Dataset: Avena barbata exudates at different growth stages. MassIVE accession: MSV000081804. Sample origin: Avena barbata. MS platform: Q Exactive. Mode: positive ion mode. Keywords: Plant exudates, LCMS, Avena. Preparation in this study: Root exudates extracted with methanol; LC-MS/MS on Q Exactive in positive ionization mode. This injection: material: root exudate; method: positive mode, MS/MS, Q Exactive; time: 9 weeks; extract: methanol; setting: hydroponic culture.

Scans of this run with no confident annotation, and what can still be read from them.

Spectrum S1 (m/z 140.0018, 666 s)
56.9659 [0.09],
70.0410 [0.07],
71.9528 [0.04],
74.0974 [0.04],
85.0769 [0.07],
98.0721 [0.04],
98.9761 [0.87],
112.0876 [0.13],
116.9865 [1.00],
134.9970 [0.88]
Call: Likely inorganic or metal-containing ion. Estimated probability 0.80.

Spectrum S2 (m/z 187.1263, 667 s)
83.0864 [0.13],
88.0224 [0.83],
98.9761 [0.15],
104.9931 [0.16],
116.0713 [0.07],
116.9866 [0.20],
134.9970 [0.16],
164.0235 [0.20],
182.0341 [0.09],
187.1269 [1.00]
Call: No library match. No formula scored well. By mass alone: 83.0864 C6H11+.

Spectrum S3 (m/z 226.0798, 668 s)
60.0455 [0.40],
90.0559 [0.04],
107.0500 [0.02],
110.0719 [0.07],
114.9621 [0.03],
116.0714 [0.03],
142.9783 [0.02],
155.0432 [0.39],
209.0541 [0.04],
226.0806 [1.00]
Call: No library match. No formula scored well. By mass alone: 116.0714 C5H10NO2+, 90.0559 C3H8NO2+.

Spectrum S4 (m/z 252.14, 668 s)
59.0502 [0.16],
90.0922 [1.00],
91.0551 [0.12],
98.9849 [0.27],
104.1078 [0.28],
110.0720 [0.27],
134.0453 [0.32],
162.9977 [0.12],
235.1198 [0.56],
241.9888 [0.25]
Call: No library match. No formula scored well. By mass alone: 104.1078 C5H14NO+, 91.0551 C7H7+, 90.0922 C4H12NO+. Commonly read as 104.1078 (choline), though other structures fit.

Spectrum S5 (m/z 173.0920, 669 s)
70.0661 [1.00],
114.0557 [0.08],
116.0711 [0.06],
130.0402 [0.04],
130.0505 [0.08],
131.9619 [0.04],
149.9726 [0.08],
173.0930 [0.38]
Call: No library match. No formula scored well. By mass alone: 130.0505 C5H8NO3+, 116.0711 C5H10NO2+, 114.0557 C5H8NO2+, 70.0661 C4H8N+. Commonly read as 70.0661 (proline immonium), though other structures fit.

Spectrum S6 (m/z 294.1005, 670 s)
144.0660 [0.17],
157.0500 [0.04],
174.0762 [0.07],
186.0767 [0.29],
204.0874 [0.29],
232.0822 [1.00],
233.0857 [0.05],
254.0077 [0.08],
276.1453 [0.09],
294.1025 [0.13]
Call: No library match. No formula scored well. By mass alone: 144.0660 C6H10NO3+.

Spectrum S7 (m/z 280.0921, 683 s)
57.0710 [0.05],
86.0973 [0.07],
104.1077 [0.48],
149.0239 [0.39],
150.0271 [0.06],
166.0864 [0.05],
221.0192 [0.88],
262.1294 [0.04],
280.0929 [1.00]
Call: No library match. No formula scored well. By mass alone: 86.0973 C5H12N+.

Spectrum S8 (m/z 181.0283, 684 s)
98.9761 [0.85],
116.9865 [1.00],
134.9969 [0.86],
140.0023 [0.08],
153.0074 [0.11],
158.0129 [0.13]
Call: Likely calcium adduct ion: CaC6H9N2O2+. Estimated probability 0.89.
